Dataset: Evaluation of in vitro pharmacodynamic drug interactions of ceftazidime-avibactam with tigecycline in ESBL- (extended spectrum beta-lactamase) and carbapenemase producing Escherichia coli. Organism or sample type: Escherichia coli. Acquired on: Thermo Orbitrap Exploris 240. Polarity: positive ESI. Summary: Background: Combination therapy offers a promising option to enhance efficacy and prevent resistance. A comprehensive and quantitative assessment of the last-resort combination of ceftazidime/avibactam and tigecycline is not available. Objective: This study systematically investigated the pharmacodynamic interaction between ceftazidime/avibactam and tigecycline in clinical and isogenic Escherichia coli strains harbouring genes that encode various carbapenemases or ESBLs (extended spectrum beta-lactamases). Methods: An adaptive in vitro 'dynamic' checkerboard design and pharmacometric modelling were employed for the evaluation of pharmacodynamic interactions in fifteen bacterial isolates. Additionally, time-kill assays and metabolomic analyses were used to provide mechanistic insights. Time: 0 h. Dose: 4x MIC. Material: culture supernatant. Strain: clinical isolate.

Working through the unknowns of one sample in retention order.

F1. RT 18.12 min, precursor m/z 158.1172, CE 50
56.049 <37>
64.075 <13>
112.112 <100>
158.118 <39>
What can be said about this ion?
C8H16NO2+; most likely C8H15NO2 as [M+H]+. No structure assigned. Class: Carboxylic acids and derivatives. Estimated probability 0.78.
Peak assignments: 158.118: precursor; 112.112: C7H14N+ (loss of CH2O2); 56.049: C3H6N+

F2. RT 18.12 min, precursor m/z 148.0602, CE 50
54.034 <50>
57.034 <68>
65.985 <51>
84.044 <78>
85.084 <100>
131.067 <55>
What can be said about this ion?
Ion formula C5H10NO4+; adduct and structure open. Some main peaks are unassigned, so the spectrum may be mixed. The spectrum may be mixed.

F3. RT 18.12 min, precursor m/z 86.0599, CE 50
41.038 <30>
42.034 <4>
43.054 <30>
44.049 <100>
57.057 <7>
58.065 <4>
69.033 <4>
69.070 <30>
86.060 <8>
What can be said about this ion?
C4H8NO+; most likely C4H7NO as [M+H]+. No structure assigned. Estimated probability 0.90. The spectrum may be mixed.
Chance of each structure for C4H7NO [M+H]+: pyrrolidin-3-one, O=C1CCNC1, p=10%; 2-methylazetidin-3-one, CC1NCC1=O, p=3%; none of these, p=87%
Peak assignments: 86.060: precursor; 44.049: C2H6N+ (loss of C2H2O); 43.054: C3H7+ (loss of HNCO); 41.038: C3H5+ (loss of CH3NO)

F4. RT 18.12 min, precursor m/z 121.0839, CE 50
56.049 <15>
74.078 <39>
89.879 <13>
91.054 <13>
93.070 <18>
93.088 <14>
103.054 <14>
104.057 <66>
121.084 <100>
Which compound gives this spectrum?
Ion formula C8H10N+; adduct and structure open. The selected precursor is its M+1 isotope peak. The spectrum may be mixed.

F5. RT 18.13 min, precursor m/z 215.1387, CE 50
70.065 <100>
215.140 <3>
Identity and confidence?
[M+H]+ of C10H18N2O3; probably H-Pro-Val-OH, CC(C)C(NC(=O)C1CCCN1)C(=O)O or a near isomer. Estimated probability 0.77.
Chance of each structure for C10H18N2O3 [M+H]+: H-Pro-Val-OH, CC(C)C(NC(=O)C1CCCN1)C(=O)O, p=77%; none of these, p=23%
Peak assignments: 215.140: precursor; 70.065: C4H8N+

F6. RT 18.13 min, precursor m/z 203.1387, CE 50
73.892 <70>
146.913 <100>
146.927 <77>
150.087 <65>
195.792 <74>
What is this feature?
Ion formula C9H19N2O3+; adduct and structure open. This scan alone may not settle the call. Some main peaks are unassigned, so the spectrum may be mixed.

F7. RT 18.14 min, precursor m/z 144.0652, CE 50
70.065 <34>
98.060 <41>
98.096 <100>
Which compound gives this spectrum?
C6H10NO3+; most likely C6H9NO3 as [M+H]+. No structure assigned. The spectrum may be mixed.

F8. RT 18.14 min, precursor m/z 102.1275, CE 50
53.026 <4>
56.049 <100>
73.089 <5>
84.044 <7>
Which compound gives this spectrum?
Ion formula C6H16N+; adduct and structure open. The spectrum may be mixed.

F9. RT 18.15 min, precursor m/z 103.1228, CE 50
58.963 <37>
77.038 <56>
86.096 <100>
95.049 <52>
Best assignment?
C5H15N2+; most likely C5H14N2 as [M+H]+. No structure assigned.

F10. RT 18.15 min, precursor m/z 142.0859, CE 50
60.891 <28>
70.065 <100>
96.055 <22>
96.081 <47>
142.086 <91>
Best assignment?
C7H12NO2+; most likely C7H11NO2 as [M+H]+. No structure assigned. Estimated probability 0.71.
Peak assignments: 142.086: precursor; 96.081: C6H10N+ (loss of CH2O2); 70.065: C4H8N+ (loss of C3H4O2)

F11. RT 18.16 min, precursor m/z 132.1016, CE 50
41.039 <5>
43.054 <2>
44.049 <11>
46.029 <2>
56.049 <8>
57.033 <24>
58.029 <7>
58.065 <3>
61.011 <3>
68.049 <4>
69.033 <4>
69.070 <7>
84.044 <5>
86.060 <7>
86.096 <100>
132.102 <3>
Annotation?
[M+H]+ of C6H13NO2; probably Leucine, CC(C)CC(N)C(=O)O or a near isomer. Class: Carboxylic acids and derivatives. Estimated probability 0.84.
Chance of each structure for C6H13NO2 [M+H]+: Leucine, CC(C)CC(N)C(=O)O, p=84%; none of these, p=16%
Peak assignments: 132.102: precursor; 86.096: C5H12N+ (loss of CH2O2); 86.060: C4H8NO+ (loss of C2H6O); 84.044: C4H6NO+ (loss of C2H8O); 69.070: C5H9+ (loss of CH5NO2); 58.029: C2H4NO+ (loss of C4H10O); 57.033: C3H5O+ (loss of C3H9NO); 56.049: C3H6N+ (loss of C3H8O2); 44.049: C2H6N+ (loss of C4H8O2); 41.039: C3H5+ (loss of C3H9NO2)

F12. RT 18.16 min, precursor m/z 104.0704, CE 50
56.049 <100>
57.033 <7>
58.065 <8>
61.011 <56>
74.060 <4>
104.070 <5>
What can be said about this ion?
C4H10NO2+; most likely C4H9NO2 as [M+H]+. No structure assigned. Estimated probability 0.86.
Chance of each structure for C4H9NO2 [M+H]+: (3-aminooxetan-3-yl)methanol, NC1(CO)COC1, p=11%; none of these, p=89%
Peak assignments: 104.070: precursor; 74.060: C3H8NO+ (loss of CH2O); 58.065: C3H8N+ (loss of CH2O2); 57.033: C3H5O+ (loss of CH5NO); 56.049: C3H6N+ (loss of CH4O2)

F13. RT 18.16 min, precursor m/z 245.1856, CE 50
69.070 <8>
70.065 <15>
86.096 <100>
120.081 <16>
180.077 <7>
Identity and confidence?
[M+H]+ of C12H24N2O3; a weak lead is H-Leu-Ile-OH, CCC(C)C(NC(=O)C(N)CC(C)C)C(=O)O or something close to it. Estimated probability 0.57.
Peak assignments: 120.081: C8H10N+; 86.096: C5H12N+; 70.065: C4H8N+; 69.070: C5H9+

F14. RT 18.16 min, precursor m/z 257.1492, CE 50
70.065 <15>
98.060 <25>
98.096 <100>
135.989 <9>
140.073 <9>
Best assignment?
C12H21N2O4+; most likely C12H20N2O4 as [M+H]+. No structure assigned. Class: Carboxylic acids and derivatives. Estimated probability 0.74.
Chance of each structure for C12H20N2O4 [M+H]+: CCC(C)C(NC(=O)CN1CCCC1=O)C(=O)O, p=10%; CC(C)CC(NC(=O)C1CCCN1C=O)C(=O)O (in silico), p=6%; CCC(C)C(NC(=O)C1CCCN1C=O)C(=O)O (in silico), p=5%; CC(C)CC(NC(=O)CN1CCCC1=O)C(=O)O, p=3%; none of these, p=76%
Peak assignments: 98.096: C6H12N+; 98.060: C5H8NO+; 70.065: C4H8N+

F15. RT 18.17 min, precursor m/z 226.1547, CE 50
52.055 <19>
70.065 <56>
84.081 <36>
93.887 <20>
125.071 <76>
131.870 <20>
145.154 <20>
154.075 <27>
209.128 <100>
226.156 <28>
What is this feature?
C11H20N3O2+; most likely C11H19N3O2 as [M+H]+. No structure assigned. Estimated probability 0.80.
Chance of each structure for C11H19N3O2 [M+H]+: NCCCCC1NC(=O)C2CCCN2C1=O, p=30%; none of these, p=70%
Peak assignments: 226.156: precursor; 209.128: C11H17N2O2+ (loss of NH3); 125.071: C6H9N2O+; 84.081: C5H10N+; 70.065: C4H8N+

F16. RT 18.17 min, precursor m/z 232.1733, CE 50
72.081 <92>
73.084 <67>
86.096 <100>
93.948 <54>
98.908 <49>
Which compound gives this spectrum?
[M+H]+ of C11H22N2O3; a weak lead is ValylIsoleucine, CCC(C)C(NC(=O)C(N)C(C)C)C(=O)O or something close to it. Class: Carboxylic acids and derivatives. The selected precursor is its M+1 isotope peak. Estimated probability 0.51.

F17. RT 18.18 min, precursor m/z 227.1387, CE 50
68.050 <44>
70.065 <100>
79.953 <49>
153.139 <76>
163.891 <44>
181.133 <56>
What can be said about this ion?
C11H19N2O3+; most likely C11H18N2O3 as [M+H]+. No structure assigned. Class: Carboxylic acids and derivatives. Estimated probability 0.88.
Peak assignments: 181.133: C10H17N2O+ (loss of CH2O2); 153.139: C9H17N2+ (loss of C2H2O3); 70.065: C4H8N+; 68.050: C4H6N+

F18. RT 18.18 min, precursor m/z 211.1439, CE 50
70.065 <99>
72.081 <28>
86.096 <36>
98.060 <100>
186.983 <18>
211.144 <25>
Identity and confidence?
C11H19N2O2+; most likely C11H18N2O2 as [M+H]+. No structure assigned. Class: Carboxylic acids and derivatives. Estimated probability 0.86.
Peak assignments: 211.144: precursor; 98.060: C5H8NO+; 86.096: C5H12N+; 72.081: C4H10N+; 70.065: C4H8N+

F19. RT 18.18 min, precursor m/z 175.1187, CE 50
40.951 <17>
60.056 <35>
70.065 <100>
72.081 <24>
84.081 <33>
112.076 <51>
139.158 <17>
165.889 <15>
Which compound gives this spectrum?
Likely Arginine, NC(N)=NCCCC(N)C(=O)O (C6H14N4O2, [M+H]+). Class: Carboxylic acids and derivatives. Estimated probability 0.74. The spectrum may be mixed.
Chance of each structure for C6H14N4O2 [M+H]+: Arginine, NC(N)=NCCCC(N)C(=O)O, p=74%; none of these, p=26%
Peak assignments: 84.081: C5H10N+ (loss of CH5N3O2); 72.081: C4H10N+; 70.065: C4H8N+

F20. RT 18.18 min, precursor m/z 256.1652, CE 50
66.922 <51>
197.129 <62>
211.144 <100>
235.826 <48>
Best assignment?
Ion formula probably C12H22N3O3+. Class: Carboxylic acids and derivatives. Estimated probability 0.61.
Peak assignments: 211.144: C11H19N2O2+ (loss of CH3NO); 197.129: C10H17N2O2+ (loss of C2H5NO)

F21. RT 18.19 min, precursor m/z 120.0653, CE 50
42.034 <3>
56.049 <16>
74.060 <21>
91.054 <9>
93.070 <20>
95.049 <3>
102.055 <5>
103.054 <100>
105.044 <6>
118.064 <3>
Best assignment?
Ion formula C4H10NO3+; adduct and structure open.

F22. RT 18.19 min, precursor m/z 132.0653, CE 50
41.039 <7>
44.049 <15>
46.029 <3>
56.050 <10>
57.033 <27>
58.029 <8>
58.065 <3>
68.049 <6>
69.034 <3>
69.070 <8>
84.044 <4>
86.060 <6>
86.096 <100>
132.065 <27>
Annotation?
Ion formula C5H10NO3+; adduct and structure open. Some main peaks are unassigned, so the spectrum may be mixed. The spectrum may be mixed.

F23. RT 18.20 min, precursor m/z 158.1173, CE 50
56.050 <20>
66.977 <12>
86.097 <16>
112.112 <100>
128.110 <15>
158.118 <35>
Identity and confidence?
C8H16NO2+; most likely C8H15NO2 as [M+H]+. No structure assigned. Estimated probability 0.78.
Peak assignments: 158.118: precursor; 112.112: C7H14N+ (loss of CH2O2); 86.097: C5H12N+ (loss of C3H4O2); 56.050: C3H6N+

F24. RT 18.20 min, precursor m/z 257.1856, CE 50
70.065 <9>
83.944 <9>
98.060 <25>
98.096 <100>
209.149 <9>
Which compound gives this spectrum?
C13H25N2O3+; most likely C13H24N2O3 as [M+H]+. No structure assigned. Class: Carboxylic acids and derivatives. Estimated probability 0.84. The spectrum may be mixed.
Peak assignments: 98.096: C6H12N+; 98.060: C5H8NO+; 70.065: C4H8N+

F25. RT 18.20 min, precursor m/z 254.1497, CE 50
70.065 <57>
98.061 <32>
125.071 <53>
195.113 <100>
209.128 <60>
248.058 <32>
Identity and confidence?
Ion formula probably C12H20N3O3+. Estimated probability 0.70.
Peak assignments: 209.128: C11H17N2O2+ (loss of CH3NO); 195.113: C10H15N2O2+ (loss of C2H5NO); 125.071: C6H9N2O+; 98.061: C5H8NO+; 70.065: C4H8N+
